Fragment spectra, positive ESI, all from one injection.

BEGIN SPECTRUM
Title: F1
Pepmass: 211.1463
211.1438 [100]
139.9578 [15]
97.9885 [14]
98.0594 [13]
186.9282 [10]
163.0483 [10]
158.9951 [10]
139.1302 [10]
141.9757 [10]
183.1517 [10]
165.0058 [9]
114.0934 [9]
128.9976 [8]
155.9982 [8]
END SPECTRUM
Best ion formula, uncertain: C11H19N2O2+. A better scan would help confirm this. Retention 1.1 min.

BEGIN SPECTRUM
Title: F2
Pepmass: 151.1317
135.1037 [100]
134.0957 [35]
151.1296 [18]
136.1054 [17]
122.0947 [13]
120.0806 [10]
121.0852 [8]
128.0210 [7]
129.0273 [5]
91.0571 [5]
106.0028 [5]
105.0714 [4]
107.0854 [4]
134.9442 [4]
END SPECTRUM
Best ion formula, uncertain: C10H16N+. The selected precursor is its M+1 isotope peak. Retention 5.3 min.

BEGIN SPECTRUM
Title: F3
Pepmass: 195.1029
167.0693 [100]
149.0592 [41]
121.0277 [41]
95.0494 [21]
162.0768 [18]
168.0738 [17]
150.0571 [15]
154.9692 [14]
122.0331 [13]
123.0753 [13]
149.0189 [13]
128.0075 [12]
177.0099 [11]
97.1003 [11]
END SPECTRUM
Ion C11H15O3+, likely [M+H]+ of C11H14O3; structure open. Retention 7.9 min.
Possible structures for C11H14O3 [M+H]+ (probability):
24% Butyl paraben, CCCCOC(=O)c1ccc(O)cc1
9% Ethyl 4-ethoxybenzoate, CCOC(=O)c1ccc(OCC)cc1
67% something else
Peak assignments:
m/z 167.0693 C9H11O3+
m/z 149.0592 C9H9O2+
m/z 121.0277 C7H5O2+
m/z 97.1003 C7H13+
m/z 95.0494 C6H7O+

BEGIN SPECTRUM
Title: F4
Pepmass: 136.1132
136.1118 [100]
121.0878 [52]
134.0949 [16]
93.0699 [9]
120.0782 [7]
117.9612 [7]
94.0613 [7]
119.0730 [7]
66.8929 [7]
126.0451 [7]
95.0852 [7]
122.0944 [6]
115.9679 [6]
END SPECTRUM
Ion formula C9H14N+; adduct and structure open. A better scan would help confirm this. Retention 11.2 min.
Peak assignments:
m/z 136.1118 precursor
m/z 122.0944 C8H12N+
m/z 95.0852 C7H11+
m/z 93.0699 C7H9+

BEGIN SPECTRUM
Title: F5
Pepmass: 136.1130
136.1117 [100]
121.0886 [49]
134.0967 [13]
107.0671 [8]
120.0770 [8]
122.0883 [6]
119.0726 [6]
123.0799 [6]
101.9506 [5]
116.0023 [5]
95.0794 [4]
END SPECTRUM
Ion formula C9H14N+; adduct and structure open. A better scan would help confirm this. Retention 11.7 min.

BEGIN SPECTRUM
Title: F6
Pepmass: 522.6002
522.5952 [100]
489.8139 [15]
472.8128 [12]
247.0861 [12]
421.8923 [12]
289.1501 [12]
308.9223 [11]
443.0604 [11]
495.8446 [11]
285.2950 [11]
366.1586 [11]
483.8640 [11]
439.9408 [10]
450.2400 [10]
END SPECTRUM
Best ion formula, uncertain: C36H76N+. A better scan would help confirm this. Some main peaks are unassigned, so the spectrum may be mixed. Retention 12.0 min.

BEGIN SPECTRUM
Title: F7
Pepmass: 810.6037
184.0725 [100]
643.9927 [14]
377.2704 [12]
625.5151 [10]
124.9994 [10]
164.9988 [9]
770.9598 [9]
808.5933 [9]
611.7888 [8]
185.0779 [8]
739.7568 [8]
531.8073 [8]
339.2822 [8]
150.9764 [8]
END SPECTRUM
Ion C46H85NO8P+, likely [M+H]+ of C46H84NO8P; structure open. Class: Glycerophospholipids. Retention 12.2 min.
Peak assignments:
m/z 184.0725 C5H15NO4P+
m/z 124.9994 C2H6O4P+

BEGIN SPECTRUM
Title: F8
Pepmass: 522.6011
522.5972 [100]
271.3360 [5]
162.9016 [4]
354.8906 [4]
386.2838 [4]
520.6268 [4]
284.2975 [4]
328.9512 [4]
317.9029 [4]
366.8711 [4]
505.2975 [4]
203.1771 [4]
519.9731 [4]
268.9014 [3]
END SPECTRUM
Best ion formula, uncertain: C36H76N+. A better scan would help confirm this. Retention 12.5 min.

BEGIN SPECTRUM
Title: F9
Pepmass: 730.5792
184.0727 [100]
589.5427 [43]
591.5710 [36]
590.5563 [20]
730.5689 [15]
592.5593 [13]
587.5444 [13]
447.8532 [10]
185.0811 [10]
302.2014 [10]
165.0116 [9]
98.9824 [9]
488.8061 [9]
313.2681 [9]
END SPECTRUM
Best ion formula, uncertain: C41H81NO7P+. Retention 12.7 min.
Peak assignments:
m/z 730.5689 precursor
m/z 591.5710 C39H75O3+
m/z 185.0811 C9H13O4+
m/z 184.0727 C5H15NO4P+
m/z 98.9824 H4O4P+

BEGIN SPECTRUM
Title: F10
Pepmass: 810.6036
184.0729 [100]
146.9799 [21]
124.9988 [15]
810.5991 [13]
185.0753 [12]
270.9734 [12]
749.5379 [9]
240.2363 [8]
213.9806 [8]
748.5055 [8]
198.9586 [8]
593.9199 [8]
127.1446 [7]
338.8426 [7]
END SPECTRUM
Probably PC 38:4, C46H84NO8P, as [M+H]+. Retention 12.7 min.
Peak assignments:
m/z 810.5991 precursor
m/z 749.5379 C44H78O7P+
m/z 184.0729 C5H15NO4P+
m/z 124.9988 C2H6O4P+

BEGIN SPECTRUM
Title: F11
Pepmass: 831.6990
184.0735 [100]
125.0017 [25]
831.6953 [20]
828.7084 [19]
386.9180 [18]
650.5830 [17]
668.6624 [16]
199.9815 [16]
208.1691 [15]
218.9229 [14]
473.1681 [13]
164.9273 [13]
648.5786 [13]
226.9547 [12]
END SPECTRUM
Best ion formula, uncertain: C47H96N2O7P+. Retention 12.8 min.

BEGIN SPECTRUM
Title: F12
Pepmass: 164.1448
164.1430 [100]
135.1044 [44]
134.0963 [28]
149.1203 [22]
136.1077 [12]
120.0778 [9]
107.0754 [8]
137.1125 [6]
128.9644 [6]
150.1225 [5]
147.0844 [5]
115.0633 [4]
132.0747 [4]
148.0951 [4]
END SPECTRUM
Ion C11H18N+, likely [M+H]+ of C11H17N; structure open. A better scan would help confirm this. Retention 12.9 min.
Peak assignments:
m/z 164.1430 precursor
m/z 134.0963 C9H12N+

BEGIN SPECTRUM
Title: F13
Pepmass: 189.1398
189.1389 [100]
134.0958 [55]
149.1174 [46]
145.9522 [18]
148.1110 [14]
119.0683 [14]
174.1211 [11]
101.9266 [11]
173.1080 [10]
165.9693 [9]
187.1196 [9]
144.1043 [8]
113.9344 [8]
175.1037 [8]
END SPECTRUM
Best ion formula, uncertain: C12H17N2+. Retention 12.9 min.

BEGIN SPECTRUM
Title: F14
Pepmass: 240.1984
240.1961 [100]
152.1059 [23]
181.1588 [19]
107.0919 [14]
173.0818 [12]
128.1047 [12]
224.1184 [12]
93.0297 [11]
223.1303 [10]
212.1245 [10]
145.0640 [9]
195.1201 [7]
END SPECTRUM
Best ion formula, uncertain: C14H26NO2+. A better scan would help confirm this. Retention 13.0 min.

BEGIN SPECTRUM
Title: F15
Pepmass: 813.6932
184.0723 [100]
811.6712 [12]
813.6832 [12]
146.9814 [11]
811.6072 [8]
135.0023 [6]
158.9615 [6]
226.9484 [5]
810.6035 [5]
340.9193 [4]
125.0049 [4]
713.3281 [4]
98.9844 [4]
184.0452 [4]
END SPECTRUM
Probably SM 42:2;O2, C47H93N2O6P, as [M+H]+. Retention 13.0 min.
Peak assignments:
m/z 813.6832 precursor
m/z 184.0723 C5H15NO4P+

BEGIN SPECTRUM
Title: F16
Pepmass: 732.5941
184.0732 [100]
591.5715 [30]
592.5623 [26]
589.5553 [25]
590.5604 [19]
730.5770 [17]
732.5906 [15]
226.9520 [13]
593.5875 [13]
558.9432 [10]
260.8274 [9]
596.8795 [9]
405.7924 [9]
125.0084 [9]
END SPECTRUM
Best ion formula, uncertain: C41H83NO7P+. Retention 13.0 min.
Peak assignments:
m/z 732.5906 precursor
m/z 593.5875 C39H77O3+
m/z 591.5715 C39H75O3+
m/z 590.5604 C35H77NO3P+
m/z 589.5553 C39H73O3+

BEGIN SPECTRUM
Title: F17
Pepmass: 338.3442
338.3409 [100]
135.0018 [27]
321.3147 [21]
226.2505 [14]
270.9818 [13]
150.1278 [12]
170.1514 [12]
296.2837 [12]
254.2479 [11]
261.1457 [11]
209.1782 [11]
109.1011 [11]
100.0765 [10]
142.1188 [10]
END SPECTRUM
Ion formula C22H44NO+; adduct and structure open. A better scan would help confirm this. Retention 13.3 min.

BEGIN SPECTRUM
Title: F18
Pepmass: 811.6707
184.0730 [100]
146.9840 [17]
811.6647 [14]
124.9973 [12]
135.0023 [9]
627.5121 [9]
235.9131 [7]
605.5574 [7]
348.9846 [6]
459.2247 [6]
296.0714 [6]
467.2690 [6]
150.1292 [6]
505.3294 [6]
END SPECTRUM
Probably SM 42:3;O2, C47H91N2O6P, as [M+H]+. Retention 13.3 min.
Peak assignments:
m/z 627.5121 C37H72O5P+
m/z 184.0730 C5H15NO4P+
m/z 150.1292 C10H16N+
m/z 146.9840 C4H4O4P+
m/z 124.9973 C4HN2O3+

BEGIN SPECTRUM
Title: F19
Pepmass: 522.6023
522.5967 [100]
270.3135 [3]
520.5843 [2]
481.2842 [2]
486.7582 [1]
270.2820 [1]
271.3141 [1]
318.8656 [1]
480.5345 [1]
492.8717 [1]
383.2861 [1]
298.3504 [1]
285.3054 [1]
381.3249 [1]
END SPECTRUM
Best ion formula, uncertain: C36H76N+. A better scan would help confirm this. Retention 13.4 min.

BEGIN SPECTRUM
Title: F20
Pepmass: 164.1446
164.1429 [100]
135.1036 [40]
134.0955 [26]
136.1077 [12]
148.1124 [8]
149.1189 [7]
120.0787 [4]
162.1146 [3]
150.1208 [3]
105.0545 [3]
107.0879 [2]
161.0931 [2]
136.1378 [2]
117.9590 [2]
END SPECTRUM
Ion C11H18N+, likely [M+H]+ of C11H17N; structure open. A better scan would help confirm this. Retention 13.4 min.
Peak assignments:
m/z 164.1429 precursor
m/z 148.1124 C10H14N+
m/z 134.0955 C9H12N+
m/z 120.0787 C8H10N+

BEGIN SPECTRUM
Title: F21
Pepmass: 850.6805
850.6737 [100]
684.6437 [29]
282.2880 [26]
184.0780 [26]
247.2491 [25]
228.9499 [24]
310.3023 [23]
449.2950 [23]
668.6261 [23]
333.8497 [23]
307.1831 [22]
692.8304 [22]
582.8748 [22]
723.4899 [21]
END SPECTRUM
Best ion formula, uncertain: C48H93NNaO9+. This ion alone may not settle the call. Some main peaks are unassigned, so the spectrum may be mixed. Retention 13.4 min.

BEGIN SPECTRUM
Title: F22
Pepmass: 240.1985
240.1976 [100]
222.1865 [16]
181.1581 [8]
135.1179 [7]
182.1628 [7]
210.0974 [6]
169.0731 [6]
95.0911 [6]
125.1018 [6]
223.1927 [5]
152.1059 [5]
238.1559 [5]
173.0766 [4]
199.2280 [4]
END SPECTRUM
Best ion formula, uncertain: C14H26NO2+. A better scan would help confirm this. Retention 13.4 min.

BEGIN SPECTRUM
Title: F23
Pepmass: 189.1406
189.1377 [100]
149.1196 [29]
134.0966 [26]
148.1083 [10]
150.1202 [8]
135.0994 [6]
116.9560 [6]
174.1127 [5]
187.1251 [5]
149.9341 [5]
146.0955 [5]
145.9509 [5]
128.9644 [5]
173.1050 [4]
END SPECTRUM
Ion C12H17N2+, likely [M+H]+ of C12H16N2; structure open. A better scan would help confirm this. Retention 13.5 min.
Possible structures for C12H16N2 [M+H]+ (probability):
27% 2-(N,2,4,6-tetramethylanilino)acetonitrile, Cc1cc(C)c(N(C)CC#N)c(C)c1
73% something else
Peak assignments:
m/z 189.1377 precursor
m/z 173.1050 C11H13N2+
m/z 146.0955 C10H12N+
m/z 134.0966 C9H12N+

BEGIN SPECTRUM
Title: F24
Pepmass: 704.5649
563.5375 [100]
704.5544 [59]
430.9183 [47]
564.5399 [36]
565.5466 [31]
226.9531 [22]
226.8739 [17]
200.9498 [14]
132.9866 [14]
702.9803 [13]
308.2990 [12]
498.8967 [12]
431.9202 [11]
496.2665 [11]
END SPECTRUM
Best ion formula, uncertain: C39H79NO7P+. Class: Glycerophospholipids. Retention 13.5 min.
Peak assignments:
m/z 704.5544 precursor
m/z 563.5375 C37H71O3+

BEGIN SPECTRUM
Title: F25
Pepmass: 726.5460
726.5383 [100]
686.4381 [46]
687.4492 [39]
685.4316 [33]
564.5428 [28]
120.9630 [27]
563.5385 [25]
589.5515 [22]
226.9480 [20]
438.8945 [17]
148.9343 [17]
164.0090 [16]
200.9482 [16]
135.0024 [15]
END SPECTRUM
Best ion formula, uncertain: C39H78NNaO7P+. This ion alone may not settle the call. Some main peaks are unassigned, so the spectrum may be mixed. Retention 13.5 min.

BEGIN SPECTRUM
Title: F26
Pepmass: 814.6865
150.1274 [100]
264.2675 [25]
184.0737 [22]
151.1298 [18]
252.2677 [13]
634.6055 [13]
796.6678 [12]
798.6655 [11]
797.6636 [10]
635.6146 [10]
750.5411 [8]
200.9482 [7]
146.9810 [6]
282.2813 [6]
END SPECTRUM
Tentatively the lipid HexCer 41:1;O3 (C47H91NO9, [M+H]+). A better scan would help confirm this. Retention 13.6 min.
Peak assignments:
m/z 796.6678 C47H90NO8+
m/z 635.6146 C45H79O+
m/z 282.2813 C18H36NO+
m/z 264.2675 C18H34N+
m/z 252.2677 C17H34N+
m/z 184.0737 C12H10NO+
m/z 150.1274 C10H16N+

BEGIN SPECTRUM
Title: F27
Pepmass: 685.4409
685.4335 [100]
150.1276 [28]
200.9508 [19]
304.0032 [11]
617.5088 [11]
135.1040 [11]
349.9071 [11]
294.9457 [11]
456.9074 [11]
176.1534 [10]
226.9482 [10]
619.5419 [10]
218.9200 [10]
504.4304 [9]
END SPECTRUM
Best ion formula, uncertain: C42H63NaO4P+. This ion alone may not settle the call. Some main peaks are unassigned, so the spectrum may be mixed. Retention 13.6 min.

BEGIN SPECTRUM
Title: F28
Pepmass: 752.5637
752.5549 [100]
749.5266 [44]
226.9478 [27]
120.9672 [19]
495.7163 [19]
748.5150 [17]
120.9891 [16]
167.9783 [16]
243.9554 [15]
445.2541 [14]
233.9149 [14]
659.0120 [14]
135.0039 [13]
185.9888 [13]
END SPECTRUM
Best ion formula, uncertain: C41H80NNaO7P+. This ion alone may not settle the call. Retention 13.7 min.

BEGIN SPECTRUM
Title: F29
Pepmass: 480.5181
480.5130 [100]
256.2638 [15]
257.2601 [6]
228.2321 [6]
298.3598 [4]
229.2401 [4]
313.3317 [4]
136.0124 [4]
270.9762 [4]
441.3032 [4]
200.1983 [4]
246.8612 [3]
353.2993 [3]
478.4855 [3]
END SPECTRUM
Best ion formula, uncertain: C32H66NO+. A better scan would help confirm this. Retention 13.8 min.

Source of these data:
Sample origin: Actinomyces bovis
Instrument: maXis
Preparation in this study: Biofilm ethyl acetate extraction, then acetonitrile/methanol; UHPLC Kinetex C18 with maXis qTOF, positive ESI, m/z 100-2000, data-dependent MS/MS.
Material: biofilm extract
Data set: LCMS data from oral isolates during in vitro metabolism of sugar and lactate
Tags: oral bacteria
